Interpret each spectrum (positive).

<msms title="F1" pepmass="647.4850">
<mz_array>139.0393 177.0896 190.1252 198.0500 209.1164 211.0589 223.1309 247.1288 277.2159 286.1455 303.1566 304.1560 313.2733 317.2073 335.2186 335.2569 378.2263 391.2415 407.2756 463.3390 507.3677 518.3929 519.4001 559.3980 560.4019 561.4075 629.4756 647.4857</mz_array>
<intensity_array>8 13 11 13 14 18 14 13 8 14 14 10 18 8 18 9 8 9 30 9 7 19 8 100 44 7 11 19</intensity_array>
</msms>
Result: Best ion formula, uncertain: C37H68NaO7+. RT = 548 s.
Peak formulas, by exact mass: 139.0393: C7H7O3+; 177.0896: C9H14NaO2+; 209.1164: C10H18NaO3+; 211.0589: C8H12NaO5+; 223.1309: C11H20NaO3+; 303.1566: C16H24NaO4+; 313.2733: C19H37O3+; 335.2569: C19H36NaO3+; 463.3390: C26H48NaO5+ (C11H20O2 lost); 559.3980: C32H56NaO6+ (C5H12O lost); 629.4756: C37H66NaO6+ (H2O lost); 647.4857: C37H68NaO7+ (precursor)

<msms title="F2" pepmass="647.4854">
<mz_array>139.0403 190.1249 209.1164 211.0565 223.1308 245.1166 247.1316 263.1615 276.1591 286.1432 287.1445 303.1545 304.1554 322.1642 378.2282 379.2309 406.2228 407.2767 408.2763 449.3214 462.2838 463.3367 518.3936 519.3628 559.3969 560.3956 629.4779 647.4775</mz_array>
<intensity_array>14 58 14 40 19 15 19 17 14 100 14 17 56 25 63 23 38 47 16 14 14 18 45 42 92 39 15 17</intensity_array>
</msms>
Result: Mass differences fit H2O to 629.4779. Small ions: 139.0403 C7H7O3+. RT = 549 s

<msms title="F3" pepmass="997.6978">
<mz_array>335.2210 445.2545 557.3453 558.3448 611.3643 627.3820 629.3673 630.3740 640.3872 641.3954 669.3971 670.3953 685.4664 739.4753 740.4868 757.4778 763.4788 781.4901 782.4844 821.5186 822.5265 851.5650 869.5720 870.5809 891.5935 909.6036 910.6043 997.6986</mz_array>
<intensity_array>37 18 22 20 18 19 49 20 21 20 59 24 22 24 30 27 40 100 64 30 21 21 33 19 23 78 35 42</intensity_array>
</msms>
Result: Best ion formula, uncertain: C61H99NaO7P+. Another ion of the same compound would help confirm this. RT = 550 s

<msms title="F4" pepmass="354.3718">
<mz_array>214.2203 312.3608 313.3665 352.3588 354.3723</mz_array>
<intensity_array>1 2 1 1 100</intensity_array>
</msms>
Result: Best ion formula, uncertain: C23H48NO+. RT = 558 s

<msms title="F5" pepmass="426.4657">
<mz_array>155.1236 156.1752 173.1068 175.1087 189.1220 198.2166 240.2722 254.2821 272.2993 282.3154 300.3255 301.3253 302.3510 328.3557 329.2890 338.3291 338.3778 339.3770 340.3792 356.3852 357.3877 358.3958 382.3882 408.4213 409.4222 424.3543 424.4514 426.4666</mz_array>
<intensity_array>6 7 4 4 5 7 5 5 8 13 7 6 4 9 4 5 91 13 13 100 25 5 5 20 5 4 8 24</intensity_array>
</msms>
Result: Best ion formula, uncertain: C28H60NO+. This scan alone may not settle the call. RT = 559 s

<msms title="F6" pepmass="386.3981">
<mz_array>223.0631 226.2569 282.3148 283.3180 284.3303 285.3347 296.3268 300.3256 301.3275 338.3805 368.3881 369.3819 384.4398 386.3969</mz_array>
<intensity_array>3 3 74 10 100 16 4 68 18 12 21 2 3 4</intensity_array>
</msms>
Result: Best ion formula, uncertain: C24H52NO2+. Another ion of the same compound would help confirm this. RT = 563 s

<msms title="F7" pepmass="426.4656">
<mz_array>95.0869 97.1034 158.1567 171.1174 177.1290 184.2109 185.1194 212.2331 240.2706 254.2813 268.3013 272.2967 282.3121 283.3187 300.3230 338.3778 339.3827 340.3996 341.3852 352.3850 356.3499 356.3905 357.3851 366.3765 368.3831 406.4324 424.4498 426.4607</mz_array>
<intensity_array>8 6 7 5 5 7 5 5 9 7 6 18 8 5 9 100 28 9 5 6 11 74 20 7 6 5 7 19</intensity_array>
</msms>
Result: Best ion formula, uncertain: C28H60NO+. RT = 564 s.
Peak formulas, by exact mass: 95.0869: C7H11+; 240.2706: C16H34N+ (C12H26O lost); 268.3013: C18H38N+ (C10H22O lost); 272.2967: C17H38NO+ (C11H22 lost); 338.3778: C23H48N+ (C5H12O lost); 356.3905: C23H50NO+ (C5H10 lost)

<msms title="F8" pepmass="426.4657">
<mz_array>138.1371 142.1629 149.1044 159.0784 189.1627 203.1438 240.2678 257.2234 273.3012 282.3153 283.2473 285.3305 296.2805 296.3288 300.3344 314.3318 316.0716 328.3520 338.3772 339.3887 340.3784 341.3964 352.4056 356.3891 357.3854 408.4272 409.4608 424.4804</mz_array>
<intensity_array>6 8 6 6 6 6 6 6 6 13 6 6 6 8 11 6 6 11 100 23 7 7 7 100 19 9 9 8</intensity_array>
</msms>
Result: Best ion formula, uncertain: C28H60NO+. RT = 565 s

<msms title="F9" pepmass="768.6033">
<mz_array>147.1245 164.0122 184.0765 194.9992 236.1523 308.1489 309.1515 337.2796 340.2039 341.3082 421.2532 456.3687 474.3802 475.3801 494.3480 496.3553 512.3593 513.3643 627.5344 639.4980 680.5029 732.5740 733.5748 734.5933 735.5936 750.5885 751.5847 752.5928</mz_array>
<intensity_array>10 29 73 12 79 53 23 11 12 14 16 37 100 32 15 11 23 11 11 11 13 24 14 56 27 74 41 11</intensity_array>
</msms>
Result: Mass differences fit NH3 to 751.5847, H2O + NH3 to 733.5748. Small ions: 147.1245 C5H15N4O+. RT = 565 s

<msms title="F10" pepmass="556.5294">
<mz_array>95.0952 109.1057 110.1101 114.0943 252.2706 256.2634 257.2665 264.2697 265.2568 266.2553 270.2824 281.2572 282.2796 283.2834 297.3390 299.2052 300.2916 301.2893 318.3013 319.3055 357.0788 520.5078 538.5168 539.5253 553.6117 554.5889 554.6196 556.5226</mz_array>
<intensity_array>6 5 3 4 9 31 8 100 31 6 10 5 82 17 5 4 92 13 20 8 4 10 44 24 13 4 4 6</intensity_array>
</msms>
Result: Probably Cer 34:0;O3, C34H69NO4, as [M+H]+. RT = 569 s.
Peak formulas, by exact mass: 252.2706: C17H34N+; 256.2634: C16H34NO+; 264.2697: C18H34N+; 270.2824: C17H36NO+; 282.2796: C18H36NO+; 300.2916: C18H38NO2+; 301.2893: C22H37+; 318.3013: C18H40NO3+

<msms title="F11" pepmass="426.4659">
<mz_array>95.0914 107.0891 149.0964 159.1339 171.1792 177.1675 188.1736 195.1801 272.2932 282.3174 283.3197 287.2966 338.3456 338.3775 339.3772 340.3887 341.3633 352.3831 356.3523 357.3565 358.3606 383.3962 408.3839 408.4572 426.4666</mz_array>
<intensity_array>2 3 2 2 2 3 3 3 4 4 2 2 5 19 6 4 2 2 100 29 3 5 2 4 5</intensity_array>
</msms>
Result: Best ion formula, uncertain: C28H60NO+. Some main peaks are unassigned, so the spectrum may be mixed. RT = 570 s

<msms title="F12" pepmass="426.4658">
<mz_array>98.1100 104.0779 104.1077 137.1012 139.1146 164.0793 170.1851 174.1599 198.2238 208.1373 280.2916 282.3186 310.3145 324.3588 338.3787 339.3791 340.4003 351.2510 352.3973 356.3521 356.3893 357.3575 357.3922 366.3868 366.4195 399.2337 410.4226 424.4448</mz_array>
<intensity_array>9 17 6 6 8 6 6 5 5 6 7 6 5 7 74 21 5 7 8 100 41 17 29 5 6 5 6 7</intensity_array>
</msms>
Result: Best ion formula, uncertain: C28H60NO+. Some main peaks are unassigned, so the spectrum may be mixed. RT = 572 s

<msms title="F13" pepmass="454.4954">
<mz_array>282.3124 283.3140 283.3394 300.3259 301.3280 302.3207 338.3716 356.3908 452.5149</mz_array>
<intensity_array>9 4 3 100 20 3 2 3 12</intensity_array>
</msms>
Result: Best ion formula, uncertain: C30H64NO+. RT = 572 s.
Peak formulas, by exact mass: 300.3259: C19H42NO+ (C11H22 lost)

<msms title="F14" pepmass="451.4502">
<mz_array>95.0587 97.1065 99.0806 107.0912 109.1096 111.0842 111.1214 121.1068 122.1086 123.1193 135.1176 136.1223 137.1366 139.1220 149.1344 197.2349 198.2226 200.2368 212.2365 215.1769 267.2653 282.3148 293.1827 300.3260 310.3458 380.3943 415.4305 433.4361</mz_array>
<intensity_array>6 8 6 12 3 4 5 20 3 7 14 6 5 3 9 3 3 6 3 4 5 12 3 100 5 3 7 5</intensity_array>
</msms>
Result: Best ion formula, uncertain: C30H59O2+. This scan alone may not settle the call. Some main peaks are unassigned, so the spectrum may be mixed. RT = 576 s

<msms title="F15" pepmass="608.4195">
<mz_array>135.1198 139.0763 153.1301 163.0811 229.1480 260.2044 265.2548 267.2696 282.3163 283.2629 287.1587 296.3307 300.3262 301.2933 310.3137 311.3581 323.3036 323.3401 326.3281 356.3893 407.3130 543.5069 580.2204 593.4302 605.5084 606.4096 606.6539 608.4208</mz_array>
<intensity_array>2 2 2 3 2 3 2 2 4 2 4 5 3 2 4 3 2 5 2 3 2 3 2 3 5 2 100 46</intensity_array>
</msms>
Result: Best ion formula, uncertain: C36H60NNaO3P+. Another ion of the same compound would help confirm this. RT = 583 s

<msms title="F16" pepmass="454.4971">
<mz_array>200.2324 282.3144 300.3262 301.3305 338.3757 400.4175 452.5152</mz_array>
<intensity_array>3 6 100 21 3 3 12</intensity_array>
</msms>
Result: Best ion formula, uncertain: C30H64NO+. RT = 584 s.
Peak formulas, by exact mass: 300.3262: C19H42NO+ (C11H22 lost)

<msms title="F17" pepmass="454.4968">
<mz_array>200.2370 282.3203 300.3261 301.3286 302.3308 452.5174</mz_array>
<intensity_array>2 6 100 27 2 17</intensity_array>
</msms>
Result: Best ion formula, uncertain: C30H64NO+. RT = 585 s.
Peak formulas, by exact mass: 300.3261: C19H42NO+ (C11H22 lost)

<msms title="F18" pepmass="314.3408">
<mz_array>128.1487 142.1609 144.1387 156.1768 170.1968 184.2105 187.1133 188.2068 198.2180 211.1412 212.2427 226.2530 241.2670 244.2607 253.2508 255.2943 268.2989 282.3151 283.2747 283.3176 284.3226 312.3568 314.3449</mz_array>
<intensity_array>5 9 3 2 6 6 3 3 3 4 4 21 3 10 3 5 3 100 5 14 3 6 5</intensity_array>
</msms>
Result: Best ion formula, uncertain: C20H44NO+. This scan alone may not settle the call. RT = 588 s.
Peak formulas, by exact mass: 142.1609: C9H20N+ (C11H24O lost); 226.2530: C15H32N+ (C5H12O lost); 282.3151: C19H40N+ (CH4O lost); 314.3449: C20H44NO+ (precursor)

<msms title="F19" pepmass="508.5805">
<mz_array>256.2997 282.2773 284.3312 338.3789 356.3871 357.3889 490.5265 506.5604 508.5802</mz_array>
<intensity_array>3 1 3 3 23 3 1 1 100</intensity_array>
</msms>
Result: Best ion formula, uncertain: C35H74N+. This scan alone may not settle the call. RT = 588 s

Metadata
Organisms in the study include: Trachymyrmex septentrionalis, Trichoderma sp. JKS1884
Mass spectrometer: maXis
Treatment: Trichoderma sp. JKS1884
Material: fungus garden
Extract: dichloromethane:methanol 2:1
Time: day 4
Dataset: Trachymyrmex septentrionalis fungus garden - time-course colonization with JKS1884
